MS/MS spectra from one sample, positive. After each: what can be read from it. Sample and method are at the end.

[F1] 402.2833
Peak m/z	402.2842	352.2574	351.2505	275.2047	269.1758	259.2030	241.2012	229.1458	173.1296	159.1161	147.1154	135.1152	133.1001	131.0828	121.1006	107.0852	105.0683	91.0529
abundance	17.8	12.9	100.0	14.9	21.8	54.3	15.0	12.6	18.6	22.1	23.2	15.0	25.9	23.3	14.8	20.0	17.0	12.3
ann	precursor	-	-	-	C15H25O4+	C18H27O+	-	-	-	-	-	-	-	-	-	C8H11+	C8H9+	C7H7+
C21H40NO6+; most likely C21H36O6 as [M+NH4]+. No structure assigned. Confidence 0.94. Eluted at 247 s.

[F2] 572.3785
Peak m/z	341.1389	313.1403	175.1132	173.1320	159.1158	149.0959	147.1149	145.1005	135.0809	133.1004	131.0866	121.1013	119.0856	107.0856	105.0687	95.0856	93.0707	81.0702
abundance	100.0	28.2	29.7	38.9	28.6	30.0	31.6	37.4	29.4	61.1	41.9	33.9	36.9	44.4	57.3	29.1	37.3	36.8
ann	-	C19H21O4+	C12H15O+	C13H17+	-	C10H13O+	-	C11H13+	C9H11O+	-	C10H11+	-	C9H11+	C8H11+	C8H9+	C7H11+	C7H9+	C6H9+
C30H54NO9+; most likely C30H50O9 as [M+NH4]+. No structure assigned. Confidence 0.86. Eluted at 257 s.

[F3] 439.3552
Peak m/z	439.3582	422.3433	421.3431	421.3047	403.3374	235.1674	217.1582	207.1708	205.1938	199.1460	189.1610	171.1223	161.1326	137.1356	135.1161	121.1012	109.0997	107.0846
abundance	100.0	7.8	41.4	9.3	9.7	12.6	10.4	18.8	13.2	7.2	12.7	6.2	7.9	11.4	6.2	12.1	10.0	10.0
ann	precursor	-	C30H45O+ loss of H2O	-	C30H43+ loss of 2 H2O	C15H23O2+	C15H21O+	-	C15H25+	C15H19+	-	-	-	-	-	-	C8H13+	C8H11+
Ion formula probably C30H47O2+. Confidence 0.81. Eluted at 249 s.

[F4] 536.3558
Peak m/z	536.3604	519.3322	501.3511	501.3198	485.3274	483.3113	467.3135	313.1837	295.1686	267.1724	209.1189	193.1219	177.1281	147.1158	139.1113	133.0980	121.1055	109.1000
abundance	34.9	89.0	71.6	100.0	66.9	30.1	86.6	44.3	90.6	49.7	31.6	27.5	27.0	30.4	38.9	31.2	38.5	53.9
ann	precursor	C30H47O7+ loss of NH3	-	C30H45O6+ loss of H2O + NH3	-	C30H43O5+ loss of 2 H2O + NH3	-	-	-	C19H23O+	-	C12H17O2+	C12H17O+	-	C9H15O+	-	-	C8H13+
The ion is C30H50NO7+. A better scan would help confirm this. Confidence 0.96. Eluted at 263 s.

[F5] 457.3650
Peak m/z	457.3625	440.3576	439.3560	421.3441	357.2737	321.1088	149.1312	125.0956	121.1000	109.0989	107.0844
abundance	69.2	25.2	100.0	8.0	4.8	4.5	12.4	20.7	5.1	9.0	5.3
ann	precursor	-	C30H47O2+ loss of H2O	C30H45O+ loss of 2 H2O	-	-	-	C8H13O+	-	-	C8H11+
C30H49O3+; most likely C30H48O3 as [M+H]+. No structure assigned. Confidence 0.82. Eluted at 279 s.

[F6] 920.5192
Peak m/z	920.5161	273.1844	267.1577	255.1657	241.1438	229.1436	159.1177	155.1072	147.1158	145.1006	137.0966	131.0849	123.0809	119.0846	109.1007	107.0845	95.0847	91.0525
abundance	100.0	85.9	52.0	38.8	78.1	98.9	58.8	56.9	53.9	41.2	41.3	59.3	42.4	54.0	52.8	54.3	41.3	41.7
ann	precursor	C18H25O2+	C15H23O4+	-	C13H21O4+	C12H21O4+	-	C9H15O2+	-	C11H13+	C9H13O+	C10H11+	C8H11O+	C9H11+	C8H13+	C8H11+	C7H11+	C7H7+
Ion formula probably C45H78NO18+. A better scan would help confirm this. Confidence 0.78. Eluted at 262 s.

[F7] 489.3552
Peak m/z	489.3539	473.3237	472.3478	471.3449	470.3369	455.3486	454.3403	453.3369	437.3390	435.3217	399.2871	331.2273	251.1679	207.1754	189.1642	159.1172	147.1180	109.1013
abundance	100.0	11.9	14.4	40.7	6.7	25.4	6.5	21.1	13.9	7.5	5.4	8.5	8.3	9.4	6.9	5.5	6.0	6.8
ann	precursor	C29H45O5+ loss of CH4	-	C30H47O4+ loss of H2O	-	-	-	C30H45O3+ loss of 2 H2O	-	C30H43O2+ loss of 3 H2O	C26H39O3+ loss of C4H10O2	C21H31O3+	-	C14H23O+	C14H21+	-	-	C8H13+
Ion formula probably C30H49O5+. Confidence 0.80. Eluted at 278 s.

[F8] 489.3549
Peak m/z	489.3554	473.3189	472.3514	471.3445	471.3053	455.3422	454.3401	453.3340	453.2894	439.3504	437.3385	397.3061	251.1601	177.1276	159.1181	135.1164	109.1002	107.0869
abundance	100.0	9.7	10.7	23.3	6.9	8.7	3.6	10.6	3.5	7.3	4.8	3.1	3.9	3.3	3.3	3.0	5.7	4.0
ann	precursor	-	-	C30H47O4+ loss of H2O	-	-	-	C30H45O3+ loss of 2 H2O	-	-	-	C27H41O2+ loss of C3H8O3	-	C12H17O+	-	-	C8H13+	C8H11+
Ion formula probably C30H49O5+. Confidence 0.63. Eluted at 248 s.

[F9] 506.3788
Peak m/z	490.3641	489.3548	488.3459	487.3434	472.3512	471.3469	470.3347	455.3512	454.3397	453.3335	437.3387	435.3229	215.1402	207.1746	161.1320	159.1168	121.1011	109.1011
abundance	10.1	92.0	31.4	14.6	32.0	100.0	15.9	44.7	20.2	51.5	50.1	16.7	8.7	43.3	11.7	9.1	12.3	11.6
ann	-	C30H49O5+ loss of NH3	-	-	-	C30H47O4+ loss of H2O + NH3	-	-	-	C30H45O3+ loss of 2 H2O + NH3	-	C30H43O2+ loss of H9NO3	C15H19O+	C14H23O+	-	-	-	C8H13+
Ion formula probably C30H52NO5+. Confidence 0.75. Eluted at 267 s.

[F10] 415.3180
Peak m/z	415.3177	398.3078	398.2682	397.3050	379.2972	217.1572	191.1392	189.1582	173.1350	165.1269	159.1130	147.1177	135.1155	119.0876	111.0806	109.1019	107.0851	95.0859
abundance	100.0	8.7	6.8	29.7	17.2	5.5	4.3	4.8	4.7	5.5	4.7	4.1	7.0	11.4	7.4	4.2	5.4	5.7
ann	precursor	-	-	C27H41O2+ loss of H2O	C27H39O+ loss of 2 H2O	C15H21O+	-	-	-	C11H17O+	-	-	-	-	C7H11O+	C8H13+	C8H11+	C7H11+
Ion formula probably C27H43O3+. Confidence 0.81. Eluted at 251 s.

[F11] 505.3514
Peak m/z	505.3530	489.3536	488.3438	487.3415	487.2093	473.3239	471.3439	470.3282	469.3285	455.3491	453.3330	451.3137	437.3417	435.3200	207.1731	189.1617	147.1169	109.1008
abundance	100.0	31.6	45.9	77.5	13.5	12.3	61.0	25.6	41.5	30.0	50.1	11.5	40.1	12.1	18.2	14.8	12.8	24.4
ann	precursor	-	-	C30H47O5+ loss of H2O	-	C29H45O5+ loss of CH4O	-	-	C30H45O4+ loss of 2 H2O	-	-	-	-	-	C14H23O+	C14H21+	-	C8H13+
Ion formula probably C30H49O6+. Confidence 0.66. Eluted at 258 s.

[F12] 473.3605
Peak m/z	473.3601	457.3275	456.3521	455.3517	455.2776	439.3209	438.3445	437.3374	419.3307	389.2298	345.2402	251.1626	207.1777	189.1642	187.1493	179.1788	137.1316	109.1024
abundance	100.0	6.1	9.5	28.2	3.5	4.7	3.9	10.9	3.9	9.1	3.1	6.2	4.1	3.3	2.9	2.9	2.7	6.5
ann	precursor	C29H45O4+ loss of CH4	-	C30H47O3+ loss of H2O	-	C29H43O3+ loss of CH6O	-	C30H45O2+ loss of 2 H2O	C30H43O+ loss of 3 H2O	-	C22H33O3+	C15H23O3+	-	C14H21+	C14H19+	C13H23+	C10H17+	C8H13+
C30H49O4+; most likely C30H48O4 as [M+H]+. No structure assigned. Confidence 0.78. Eluted at 279 s.

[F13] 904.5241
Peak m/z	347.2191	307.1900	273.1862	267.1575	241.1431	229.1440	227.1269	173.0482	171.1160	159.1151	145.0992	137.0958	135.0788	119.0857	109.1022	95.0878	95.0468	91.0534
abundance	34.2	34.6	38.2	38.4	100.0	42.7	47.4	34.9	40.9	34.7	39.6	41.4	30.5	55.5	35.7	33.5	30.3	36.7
Fragments with one fitting formula: 109.1022 C8H13+. Eluted at 248 s.

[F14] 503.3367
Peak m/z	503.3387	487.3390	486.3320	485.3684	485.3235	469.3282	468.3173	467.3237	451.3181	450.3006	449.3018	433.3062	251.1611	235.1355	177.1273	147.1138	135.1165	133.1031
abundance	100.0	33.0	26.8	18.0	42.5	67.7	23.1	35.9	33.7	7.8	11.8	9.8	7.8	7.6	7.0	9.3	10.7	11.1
Ion formula probably C30H47O6+. Eluted at 273 s.

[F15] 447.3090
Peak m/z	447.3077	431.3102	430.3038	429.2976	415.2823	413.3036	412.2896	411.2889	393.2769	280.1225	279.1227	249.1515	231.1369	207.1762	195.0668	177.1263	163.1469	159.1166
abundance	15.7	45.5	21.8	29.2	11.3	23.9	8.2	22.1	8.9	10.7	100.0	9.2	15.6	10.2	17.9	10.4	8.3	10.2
ann	precursor	-	-	C27H41O4+ loss of H2O	C26H39O4+ loss of CH4O	-	-	C27H39O3+ loss of 2 H2O	C27H37O2+ loss of 3 H2O	-	C15H19O5+	-	C15H19O2+	C14H23O+	C10H11O4+	C12H17O+	-	-
Ion formula probably C27H43O5+. This ion alone may not settle the call. Confidence 0.67. Eluted at 243 s.

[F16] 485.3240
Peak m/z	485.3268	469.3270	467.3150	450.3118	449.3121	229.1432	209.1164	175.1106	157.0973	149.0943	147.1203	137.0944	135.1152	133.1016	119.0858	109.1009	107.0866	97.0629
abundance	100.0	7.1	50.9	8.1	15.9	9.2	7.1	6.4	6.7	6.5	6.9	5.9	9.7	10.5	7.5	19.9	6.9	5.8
ann	precursor	-	C30H43O4+ loss of H2O	-	-	C12H21O4+	C12H17O3+	C12H15O+	-	C10H13O+	-	C9H13O+	-	-	C9H11+	C8H13+	C8H11+	C6H9O+
Ion formula probably C30H45O5+. Confidence 0.80. Eluted at 268 s.

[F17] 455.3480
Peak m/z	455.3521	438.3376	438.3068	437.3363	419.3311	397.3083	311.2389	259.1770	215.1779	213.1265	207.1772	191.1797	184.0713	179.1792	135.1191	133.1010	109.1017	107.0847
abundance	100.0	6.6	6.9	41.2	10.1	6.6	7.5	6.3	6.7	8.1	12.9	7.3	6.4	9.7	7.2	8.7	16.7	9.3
ann	precursor	-	-	C30H45O2+ loss of H2O	C30H43O+ loss of 2 H2O	C27H41O2+ loss of C3H6O	C22H31O+	-	C16H23+	C15H17O+	-	C14H23+	-	C13H23+	-	-	C8H13+	C8H11+
The ion is C30H47O3+. A better scan would help confirm this. Confidence 0.92. Eluted at 244 s.

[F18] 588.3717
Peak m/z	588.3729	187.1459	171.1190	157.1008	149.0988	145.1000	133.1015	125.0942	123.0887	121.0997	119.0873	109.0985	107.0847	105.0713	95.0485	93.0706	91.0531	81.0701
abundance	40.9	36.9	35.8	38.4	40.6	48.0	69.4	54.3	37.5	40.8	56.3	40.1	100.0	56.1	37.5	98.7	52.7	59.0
Fragments with one fitting formula: 93.0706 C7H9+. Eluted at 265 s.

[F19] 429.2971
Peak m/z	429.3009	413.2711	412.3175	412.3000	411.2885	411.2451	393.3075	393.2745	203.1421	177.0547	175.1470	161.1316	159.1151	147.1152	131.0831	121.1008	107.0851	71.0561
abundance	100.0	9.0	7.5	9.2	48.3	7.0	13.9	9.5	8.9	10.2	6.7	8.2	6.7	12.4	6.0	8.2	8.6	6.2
ann	precursor	C26H37O4+ loss of CH4	-	-	C27H39O3+ loss of H2O	-	-	C27H37O2+ loss of 2 H2O	C14H19O+	C10H9O3+	-	-	-	-	-	-	C8H11+	-
Ion formula probably C27H41O4+. A better scan would help confirm this. Confidence 0.88. Eluted at 269 s.

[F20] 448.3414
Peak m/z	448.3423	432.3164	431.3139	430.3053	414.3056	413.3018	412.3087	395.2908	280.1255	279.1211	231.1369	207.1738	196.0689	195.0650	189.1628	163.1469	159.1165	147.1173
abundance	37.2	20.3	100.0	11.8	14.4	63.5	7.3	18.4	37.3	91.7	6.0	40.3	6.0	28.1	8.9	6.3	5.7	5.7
ann	precursor	-	C27H43O4+ loss of NH3	-	-	C27H41O3+ loss of H2O + NH3	-	C27H39O2+ loss of 2 H2O + NH3	-	-	C15H19O2+	C14H23O+	-	C10H11O4+	C14H21+	-	-	-
C27H46NO4+; most likely C27H42O4 as [M+NH4]+. No structure assigned. Confidence 0.89. Eluted at 258 s.

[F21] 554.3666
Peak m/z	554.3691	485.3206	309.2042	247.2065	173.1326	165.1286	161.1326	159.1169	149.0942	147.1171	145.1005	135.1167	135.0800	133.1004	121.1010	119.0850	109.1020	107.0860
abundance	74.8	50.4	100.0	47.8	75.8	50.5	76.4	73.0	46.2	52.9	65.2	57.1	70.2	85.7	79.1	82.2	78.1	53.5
ann	precursor	-	C18H29O4+	C17H27O+	C13H17+	C11H17O+	-	-	C10H13O+	-	C11H13+	-	C9H11O+	-	-	C9H11+	C8H13+	C8H11+
Ion formula probably C30H52NO8+. Confidence 0.84. Eluted at 258 s.

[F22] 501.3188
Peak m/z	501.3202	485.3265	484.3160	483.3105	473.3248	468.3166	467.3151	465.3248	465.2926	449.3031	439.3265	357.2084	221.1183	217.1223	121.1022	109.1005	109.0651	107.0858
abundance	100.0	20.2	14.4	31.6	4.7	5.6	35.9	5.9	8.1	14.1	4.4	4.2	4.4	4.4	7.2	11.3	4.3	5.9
ann	precursor	-	-	C28H44NaO5+ loss of H2O	C27H46NaO5+ loss of CO	-	-	C27H45O6+ loss of CHNa	-	-	-	-	C13H17O3+	C14H17O2+	-	C8H13+	C7H9O+	C8H11+
Ion formula probably C28H46NaO6+. This ion alone may not settle the call. Confidence 0.85. Eluted at 265 s.

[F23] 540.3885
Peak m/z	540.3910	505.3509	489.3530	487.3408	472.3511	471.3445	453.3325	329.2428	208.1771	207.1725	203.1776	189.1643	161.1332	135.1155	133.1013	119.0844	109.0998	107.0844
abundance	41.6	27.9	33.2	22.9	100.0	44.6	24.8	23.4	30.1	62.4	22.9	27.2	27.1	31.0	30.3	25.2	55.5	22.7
ann	precursor	C30H49O6+ loss of H2O + NH3	-	C30H47O5+ loss of 2 H2O + NH3	-	-	-	-	-	C14H23O+	C15H23+	C14H21+	-	-	-	C9H11+	C8H13+	C8H11+
The ion is C30H54NO7+. A better scan would help confirm this. Confidence 0.94. Eluted at 263 s.

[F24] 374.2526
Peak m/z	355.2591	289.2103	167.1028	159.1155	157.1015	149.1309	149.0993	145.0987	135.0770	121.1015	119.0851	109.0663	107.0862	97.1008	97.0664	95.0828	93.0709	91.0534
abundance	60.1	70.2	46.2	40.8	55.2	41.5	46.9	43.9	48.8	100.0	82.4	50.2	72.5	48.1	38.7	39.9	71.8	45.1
Fragments with one fitting formula: 109.0663 C7H9O+, 107.0862 C8H11+, 97.1008 C7H13+, 97.0664 C6H9O+, 93.0709 C7H9+. Eluted at 267 s.

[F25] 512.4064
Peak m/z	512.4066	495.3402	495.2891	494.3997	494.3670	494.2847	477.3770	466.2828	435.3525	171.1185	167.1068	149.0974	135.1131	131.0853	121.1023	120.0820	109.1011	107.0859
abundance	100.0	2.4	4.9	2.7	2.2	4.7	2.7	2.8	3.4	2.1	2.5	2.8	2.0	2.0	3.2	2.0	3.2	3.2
Fragments with one fitting formula: 107.0859 C8H11+. Eluted at 276 s.

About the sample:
Source given for the study: eudicotyledons
MS platform: Maxis II q-TOF
Preparation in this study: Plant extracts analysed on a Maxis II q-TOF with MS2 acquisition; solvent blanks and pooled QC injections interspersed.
Title: Various plant parts
MassIVE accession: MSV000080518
